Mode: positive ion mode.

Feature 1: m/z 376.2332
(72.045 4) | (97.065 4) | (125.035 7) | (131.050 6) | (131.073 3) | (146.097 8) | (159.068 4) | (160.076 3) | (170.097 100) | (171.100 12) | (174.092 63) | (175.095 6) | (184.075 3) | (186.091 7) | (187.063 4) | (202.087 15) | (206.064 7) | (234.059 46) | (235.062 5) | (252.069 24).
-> Best ion formula, uncertain: C18H34NO7+. (p = 0.83). Retention 16.0 min.
Assigned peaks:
- 202.087 = C12H12NO2+ loss of C6H22O5
- 186.091 = C12H12NO+ loss of C6H22O6
- 131.050 = C9H7O+

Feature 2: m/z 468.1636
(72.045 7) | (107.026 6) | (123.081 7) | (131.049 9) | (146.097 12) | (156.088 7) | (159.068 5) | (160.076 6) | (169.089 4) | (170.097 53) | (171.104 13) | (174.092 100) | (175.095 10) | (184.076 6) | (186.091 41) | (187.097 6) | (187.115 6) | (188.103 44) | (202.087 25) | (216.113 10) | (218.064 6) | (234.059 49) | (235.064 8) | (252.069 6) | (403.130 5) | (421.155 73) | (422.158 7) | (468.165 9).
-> Fragments with one fitting formula: 146.097 C10H12N+, 123.081 C8H11O+, 72.045 C3H6NO+. Retention 16.0 min.

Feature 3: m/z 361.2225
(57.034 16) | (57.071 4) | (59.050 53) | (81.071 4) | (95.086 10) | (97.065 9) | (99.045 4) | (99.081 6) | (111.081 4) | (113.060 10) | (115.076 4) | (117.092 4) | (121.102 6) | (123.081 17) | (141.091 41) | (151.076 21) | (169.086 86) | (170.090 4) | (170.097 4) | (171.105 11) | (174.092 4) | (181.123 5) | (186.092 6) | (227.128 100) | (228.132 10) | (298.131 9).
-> Best ion formula, uncertain: C18H33O7+. (p = 0.53). Retention 16.0 min.
Assigned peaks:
- 227.128 = C12H19O4+ loss of C6H14O3
- 181.123 = C11H17O2+ loss of C7H16O5
- 169.086 = C9H13O3+ loss of C9H20O4
- 151.076 = C9H11O2+
- 141.091 = C8H13O2+
- 123.081 = C8H11O+
- 121.102 = C9H13+
- 117.092 = C6H13O2+
- 115.076 = C6H11O2+
- 113.060 = C6H9O2+
- 99.081 = C6H11O+
- 97.065 = C6H9O+
- 95.086 = C7H11+
- 59.050 = C3H7O+
- 57.034 = C3H5O+

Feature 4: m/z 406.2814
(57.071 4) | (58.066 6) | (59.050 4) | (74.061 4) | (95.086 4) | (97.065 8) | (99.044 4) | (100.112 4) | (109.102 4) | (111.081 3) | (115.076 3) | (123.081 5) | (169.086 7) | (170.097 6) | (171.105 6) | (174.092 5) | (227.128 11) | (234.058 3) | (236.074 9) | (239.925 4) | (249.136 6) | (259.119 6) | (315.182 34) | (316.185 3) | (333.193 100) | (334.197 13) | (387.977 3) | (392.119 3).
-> Fragments with one fitting formula: 123.081 C8H11O+, 97.065 C6H9O+. Formula candidates: C20H40NO7+ (score 0.14, explains 62%). Retention 16.0 min.

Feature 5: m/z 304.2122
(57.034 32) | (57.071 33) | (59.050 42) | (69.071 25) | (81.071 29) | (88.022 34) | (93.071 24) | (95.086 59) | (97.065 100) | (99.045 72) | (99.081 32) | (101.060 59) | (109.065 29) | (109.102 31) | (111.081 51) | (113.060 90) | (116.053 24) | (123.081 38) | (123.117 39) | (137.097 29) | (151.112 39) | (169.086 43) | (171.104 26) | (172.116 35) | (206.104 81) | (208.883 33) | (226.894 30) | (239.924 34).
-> Best ion formula, uncertain: C15H30NO5+. (p = 0.88). Retention 16.0 min.
Assigned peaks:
- 206.104 = C8H16NO5+ loss of C7H14
- 151.112 = C10H15O+ loss of C5H15NO4
- 137.097 = C9H13O+ loss of C6H17NO4
- 123.117 = C9H15+ loss of C6H15NO5
- 123.081 = C8H11O+ loss of C7H19NO4
- 113.060 = C6H9O2+ loss of C9H21NO3
- 111.081 = C7H11O+ loss of C8H19NO4
- 109.102 = C8H13+ loss of C7H17NO5
- 109.065 = C7H9O+ loss of C8H21NO4
- 101.060 = C5H9O2+
- 99.081 = C6H11O+
- 99.045 = C5H7O2+
- 97.065 = C6H9O+
- 95.086 = C7H11+
- 93.071 = C7H9+
- 81.071 = C6H9+
- 69.071 = C5H9+
- 59.050 = C3H7O+
- 57.071 = C4H9+
- 57.034 = C3H5O+

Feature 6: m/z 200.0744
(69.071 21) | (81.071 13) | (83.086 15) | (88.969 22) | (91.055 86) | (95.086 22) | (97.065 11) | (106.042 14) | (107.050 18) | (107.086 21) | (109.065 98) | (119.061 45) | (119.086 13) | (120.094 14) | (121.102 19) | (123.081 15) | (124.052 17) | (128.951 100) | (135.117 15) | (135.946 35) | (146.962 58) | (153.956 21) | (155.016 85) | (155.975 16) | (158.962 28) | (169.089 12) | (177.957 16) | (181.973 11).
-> Composition C9H14NO2S+; not identified further. Class: Benzene and substituted derivatives. (p = 1.00). Retention 16.0 min.
Assigned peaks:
- 155.016 = C7H7O2S+ loss of C2H7N
- 124.052 = C7H8O2+•
- 123.081 = C8H11O+ loss of CH3NOS
- 121.102 = C9H13+ loss of HNO2S
- 120.094 = C9H12+•
- 119.086 = C9H11+ loss of H3NO2S
- 109.065 = C7H9O+ loss of C2H5NOS
- 107.086 = C8H11+ loss of CH3NO2S
- 107.050 = C7H7O+ loss of C2H7NOS
- 106.042 = C7H6O+•
- 97.065 = C6H9O+ loss of C3H5NOS
- 95.086 = C7H11+ loss of C2H3NO2S
- 91.055 = C7H7+ loss of C2H7NO2S
- 88.969 = C2HO2S+ loss of C7H13N
- 83.086 = C6H11+ loss of C3H3NO2S
- 81.071 = C6H9+ loss of C3H5NO2S
- 69.071 = C5H9+ loss of C4H5NO2S

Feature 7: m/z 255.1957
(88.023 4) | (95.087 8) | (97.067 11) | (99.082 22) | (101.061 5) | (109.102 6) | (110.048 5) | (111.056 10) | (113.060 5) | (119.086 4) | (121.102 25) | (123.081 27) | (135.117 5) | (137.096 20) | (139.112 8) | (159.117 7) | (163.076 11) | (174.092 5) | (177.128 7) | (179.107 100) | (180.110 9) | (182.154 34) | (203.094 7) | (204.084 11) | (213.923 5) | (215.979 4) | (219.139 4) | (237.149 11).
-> Best ion formula, uncertain: C15H27O3+. Much of the strong signal is not assigned to this ion. Retention 16.0 min.

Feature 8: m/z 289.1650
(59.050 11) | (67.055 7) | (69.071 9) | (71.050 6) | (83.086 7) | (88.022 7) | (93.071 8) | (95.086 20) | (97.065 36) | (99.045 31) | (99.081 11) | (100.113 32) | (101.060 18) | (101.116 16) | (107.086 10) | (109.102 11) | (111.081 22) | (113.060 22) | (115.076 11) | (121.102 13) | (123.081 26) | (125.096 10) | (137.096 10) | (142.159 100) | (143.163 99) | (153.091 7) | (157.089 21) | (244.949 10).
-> Neutral losses: C6H12O6 to 109.102. Fragments with one fitting formula: 142.159 C9H20N+, 123.081 C8H11O+, 121.102 C9H13+, 115.076 C6H11O2+, 113.060 C6H9O2+, 111.081 C7H11O+, 109.102 C8H13+, 107.086 C8H11+, 101.060 C5H9O2+, 100.113 C6H14N+, 99.081 C6H11O+, 99.045 C5H7O2+, 97.065 C6H9O+, 95.086 C7H11+, 93.071 C7H9+, 83.086 C6H11+, 71.050 C4H7O+, 69.071 C5H9+, 67.055 C5H7+, 59.050 C3H7O+. Retention 16.0 min.

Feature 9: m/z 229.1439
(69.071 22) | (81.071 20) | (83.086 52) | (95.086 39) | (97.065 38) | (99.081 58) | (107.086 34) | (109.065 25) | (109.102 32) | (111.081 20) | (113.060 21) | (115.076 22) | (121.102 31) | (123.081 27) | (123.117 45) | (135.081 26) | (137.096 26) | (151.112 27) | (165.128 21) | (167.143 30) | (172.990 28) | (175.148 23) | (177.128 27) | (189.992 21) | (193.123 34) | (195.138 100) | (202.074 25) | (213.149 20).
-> Composition C12H21O4+; not identified further. (p = 1.00). Retention 16.0 min.
Assigned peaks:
- 193.123 = C12H17O2+ loss of 2 H2O
- 167.143 = C11H19O+ loss of CH2O3
- 165.128 = C11H17O+ loss of CH2O2 + H2O
- 151.112 = C10H15O+ loss of C2H6O3
- 137.096 = C9H13O+ loss of C3H8O3
- 135.081 = C9H11O+ loss of C3H10O3
- 123.117 = C9H15+ loss of C3H6O4
- 123.081 = C8H11O+ loss of C4H10O3
- 121.102 = C9H13+ loss of C3H8O4
- 115.076 = C6H11O2+ loss of C6H10O2
- 113.060 = C6H9O2+ loss of C6H12O2
- 111.081 = C7H11O+ loss of C5H10O3
- 109.102 = C8H13+ loss of C4H8O4
- 109.065 = C7H9O+ loss of C5H12O3
- 107.086 = C8H11+ loss of C4H10O4
- 99.081 = C6H11O+ loss of C6H10O3
- 97.065 = C6H9O+ loss of C6H12O3
- 95.086 = C7H11+ loss of C5H10O4
- 83.086 = C6H11+ loss of C6H10O4
- 81.071 = C6H9+ loss of C6H12O4
- 69.071 = C5H9+ loss of C7H12O4

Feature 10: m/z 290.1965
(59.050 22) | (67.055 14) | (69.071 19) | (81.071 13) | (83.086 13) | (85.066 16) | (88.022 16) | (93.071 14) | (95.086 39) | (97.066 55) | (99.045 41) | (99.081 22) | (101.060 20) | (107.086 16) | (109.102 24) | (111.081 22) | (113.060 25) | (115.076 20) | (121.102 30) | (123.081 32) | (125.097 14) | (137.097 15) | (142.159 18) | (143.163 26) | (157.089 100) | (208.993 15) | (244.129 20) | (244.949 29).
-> Best ion formula, uncertain: C14H28NO5+. (p = 0.81). Retention 16.0 min.
Assigned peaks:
- 157.089 = C11H11N+•
- 142.159 = C9H20N+ loss of C5H8O5
- 137.097 = C9H13O+ loss of C5H15NO4
- 125.097 = C8H13O+ loss of C6H15NO4
- 123.081 = C8H11O+ loss of C6H17NO4
- 121.102 = C9H13+ loss of C5H15NO5
- 115.076 = C6H11O2+ loss of C8H17NO3
- 113.060 = C6H9O2+ loss of C8H19NO3
- 111.081 = C7H11O+ loss of C7H17NO4
- 109.102 = C8H13+ loss of C6H15NO5
- 107.086 = C8H11+ loss of C6H17NO5
- 101.060 = C5H9O2+ loss of C9H19NO3
- 99.081 = C6H11O+ loss of C8H17NO4
- 99.045 = C5H7O2+ loss of C9H21NO3
- 97.066 = C6H9O+ loss of C8H19NO4
- 95.086 = C7H11+ loss of C7H17NO5
- 93.071 = C7H9+ loss of C7H19NO5
- 85.066 = C5H9O+
- 83.086 = C6H11+
- 81.071 = C6H9+
- 69.071 = C5H9+
- 67.055 = C5H7+
- 59.050 = C3H7O+

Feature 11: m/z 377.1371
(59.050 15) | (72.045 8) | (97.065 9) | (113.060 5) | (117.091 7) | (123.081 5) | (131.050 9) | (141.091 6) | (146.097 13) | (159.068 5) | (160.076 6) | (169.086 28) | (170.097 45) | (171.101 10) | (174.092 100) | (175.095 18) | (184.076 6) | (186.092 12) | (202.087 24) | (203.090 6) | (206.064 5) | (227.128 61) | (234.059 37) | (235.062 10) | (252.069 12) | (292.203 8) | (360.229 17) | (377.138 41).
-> Fragments with one fitting formula: 146.097 C10H12N+, 123.081 C8H11O+, 117.091 C6H13O2+, 97.065 C6H9O+, 72.045 C3H6NO+, 59.050 C3H7O+. Retention 16.0 min.

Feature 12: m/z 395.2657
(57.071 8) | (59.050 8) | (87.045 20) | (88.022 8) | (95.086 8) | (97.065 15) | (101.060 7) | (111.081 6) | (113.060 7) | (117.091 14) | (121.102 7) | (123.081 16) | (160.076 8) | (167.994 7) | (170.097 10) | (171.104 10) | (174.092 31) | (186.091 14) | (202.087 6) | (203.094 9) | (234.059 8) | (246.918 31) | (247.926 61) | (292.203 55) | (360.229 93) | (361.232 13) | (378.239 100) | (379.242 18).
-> Best ion formula, uncertain: C20H35N4O4+. (p = 0.72). Retention 16.0 min.
Assigned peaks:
- 378.239 = C20H32N3O4+ loss of NH3
- 360.229 = C20H30N3O3+ loss of H2O + NH3
- 292.203 = C16H26N3O2+ loss of C4H9NO2
- 203.094 = C10H11N4O+ loss of C10H24O3
- 202.087 = C12H12NO2+ loss of C8H23N3O2
- 186.091 = C12H12NO+
- 160.076 = C10H10NO+
- 123.081 = C8H11O+
- 121.102 = C9H13+
- 117.091 = C6H13O2+
- 113.060 = C6H9O2+
- 111.081 = C7H11O+
- 101.060 = C5H9O2+
- 97.065 = C6H9O+
- 95.086 = C7H11+
- 87.045 = C4H7O2+
- 59.050 = C3H7O+
- 57.071 = C4H9+

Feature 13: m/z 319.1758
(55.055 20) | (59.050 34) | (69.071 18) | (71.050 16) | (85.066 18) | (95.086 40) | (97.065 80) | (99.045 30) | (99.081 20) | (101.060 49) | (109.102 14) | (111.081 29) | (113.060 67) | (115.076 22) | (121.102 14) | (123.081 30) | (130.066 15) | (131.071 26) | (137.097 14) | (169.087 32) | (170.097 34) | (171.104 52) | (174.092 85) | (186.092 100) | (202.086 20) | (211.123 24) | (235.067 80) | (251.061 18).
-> Best ion formula, uncertain: C15H27O7+. This ion alone may not settle the call. (p = 0.88). Retention 16.0 min.
Assigned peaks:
- 169.087 = C9H13O3+ loss of C6H14O4
- 137.097 = C9H13O+ loss of C6H14O6
- 131.071 = C6H11O3+ loss of C9H16O4
- 123.081 = C8H11O+ loss of C7H16O6
- 121.102 = C9H13+ loss of C6H14O7
- 115.076 = C6H11O2+
- 113.060 = C6H9O2+
- 111.081 = C7H11O+
- 109.102 = C8H13+
- 101.060 = C5H9O2+
- 99.081 = C6H11O+
- 99.045 = C5H7O2+
- 97.065 = C6H9O+
- 95.086 = C7H11+
- 85.066 = C5H9O+
- 71.050 = C4H7O+
- 69.071 = C5H9+
- 59.050 = C3H7O+
- 55.055 = C4H7+

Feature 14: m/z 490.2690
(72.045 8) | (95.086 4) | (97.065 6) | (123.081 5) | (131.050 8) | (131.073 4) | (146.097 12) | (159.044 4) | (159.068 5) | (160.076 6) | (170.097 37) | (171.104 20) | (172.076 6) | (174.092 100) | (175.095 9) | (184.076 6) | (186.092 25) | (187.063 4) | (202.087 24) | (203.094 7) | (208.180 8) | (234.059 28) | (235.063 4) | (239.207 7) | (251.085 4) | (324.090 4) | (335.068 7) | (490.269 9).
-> Fragments with one fitting formula: 146.097 C10H12N+, 123.081 C8H11O+, 97.065 C6H9O+, 72.045 C3H6NO+. Retention 16.0 min.

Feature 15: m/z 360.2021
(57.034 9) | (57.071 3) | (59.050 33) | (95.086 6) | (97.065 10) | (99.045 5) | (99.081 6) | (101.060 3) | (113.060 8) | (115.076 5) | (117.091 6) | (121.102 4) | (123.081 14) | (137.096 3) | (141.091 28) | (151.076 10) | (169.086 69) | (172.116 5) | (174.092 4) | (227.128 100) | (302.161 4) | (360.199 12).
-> Formula candidates: C17H30NO7+ (score 0.88, explains 97%). If right, neutral C17H26O7, [M+NH4]+. Assuming C17H30NO7+: main product ions: 227.128 C12H19O4+, 169.086 C9H13O3+, 151.076 C9H11O2+, 141.091 C8H13O2+, 123.081 C8H11O+, 121.102 C9H13+, 117.091 C6H13O2+, 115.076 C6H11O2+, 113.060 C6H9O2+, 99.081 C6H11O+, 99.045 C5H7O2+, 97.065 C6H9O+, 95.086 C7H11+, 59.050 C3H7O+, 57.034 C3H5O+. Retention 16.0 min.

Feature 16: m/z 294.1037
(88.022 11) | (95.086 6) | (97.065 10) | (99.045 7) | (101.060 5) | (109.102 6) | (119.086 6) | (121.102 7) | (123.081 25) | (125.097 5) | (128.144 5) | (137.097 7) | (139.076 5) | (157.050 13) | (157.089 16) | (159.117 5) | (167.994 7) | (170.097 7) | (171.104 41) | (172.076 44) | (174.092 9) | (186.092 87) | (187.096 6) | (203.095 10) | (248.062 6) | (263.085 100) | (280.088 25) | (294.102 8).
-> Not annotated. Retention 16.0 min.

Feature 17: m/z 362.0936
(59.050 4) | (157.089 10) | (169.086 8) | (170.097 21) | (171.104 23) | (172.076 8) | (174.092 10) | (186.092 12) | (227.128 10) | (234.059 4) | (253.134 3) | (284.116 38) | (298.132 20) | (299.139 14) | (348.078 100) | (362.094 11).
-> Best ion formula, uncertain: C15H16N5O4S+. (p = 0.55). Retention 16.0 min.
Assigned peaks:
- 362.094 = C15H16N5O4S+ (precursor)
- 348.078 = C14H14N5O4S+ loss of CH2
- 298.132 = C15H16N5O2+ loss of O2S
- 284.116 = C14H14N5O2+ loss of CH2O2S
- 186.092 = C12H12NO+ loss of C3H4N4O3S
- 172.076 = C11H10NO+ loss of C4H6N4O3S
- 169.086 = C9H13O3+ loss of C6H3N5OS
- 157.089 = C11H11N+•
Structure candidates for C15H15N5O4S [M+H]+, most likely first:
- CN(C)c1cccc2c(S(=O)(=O)Nc3n[nH]c(C(=O)O)n3)cccc12 (in silico) (10%)
- none of these (90%)

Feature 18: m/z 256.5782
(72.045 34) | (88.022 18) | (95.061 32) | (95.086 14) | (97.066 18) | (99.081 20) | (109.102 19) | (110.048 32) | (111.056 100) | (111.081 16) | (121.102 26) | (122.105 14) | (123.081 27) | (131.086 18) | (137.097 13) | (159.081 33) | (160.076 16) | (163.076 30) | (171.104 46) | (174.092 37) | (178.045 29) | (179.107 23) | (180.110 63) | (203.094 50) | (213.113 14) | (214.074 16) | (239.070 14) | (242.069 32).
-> Unknown. Retention 16.0 min.

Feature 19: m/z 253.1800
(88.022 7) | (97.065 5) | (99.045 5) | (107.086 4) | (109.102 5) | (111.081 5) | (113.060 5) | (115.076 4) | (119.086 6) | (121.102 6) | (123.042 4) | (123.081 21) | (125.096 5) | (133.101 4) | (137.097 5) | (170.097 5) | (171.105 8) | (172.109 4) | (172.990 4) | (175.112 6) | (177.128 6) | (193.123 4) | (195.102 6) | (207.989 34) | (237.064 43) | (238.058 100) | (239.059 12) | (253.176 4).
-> Ion C15H25O3+, likely [M+H]+ of C15H24O3; structure open. Retention 16.0 min.

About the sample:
Source given for the study: environmental samples
Material: fracking fluid
Method: amino acid targeted analysis
Project: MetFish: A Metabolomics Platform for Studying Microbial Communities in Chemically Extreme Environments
